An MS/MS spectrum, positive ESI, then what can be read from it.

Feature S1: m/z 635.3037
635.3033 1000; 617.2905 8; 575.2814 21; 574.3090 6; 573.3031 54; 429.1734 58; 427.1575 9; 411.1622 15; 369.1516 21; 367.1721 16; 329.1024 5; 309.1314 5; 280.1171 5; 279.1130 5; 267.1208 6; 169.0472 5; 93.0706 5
Tentative composition C31H48NaO12+. Collision energy 27.5.
Peak formulas, by exact mass: 635.3033 C31H48NaO12+ (precursor); 575.2814 C29H44NaO10+; 573.3031 C30H46NaO9+; 429.1734 C18H30NaO10+; 427.1575 C18H28NaO10+; 411.1622 C18H28NaO9+; 369.1516 C16H26NaO8+; 367.1721 C17H28NaO7+; 329.1024 C18H17O6+; 309.1314 C14H22NaO6+; 267.1208 C12H20NaO5+; 169.0472 C6H10NaO4+; 93.0706 C7H9+

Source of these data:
Study organism: Callistemon rigidus
Acquired on: Q Exactive
Study: Reference metabolome of Callistemon rigidus, several tissues, redundant spectra removed
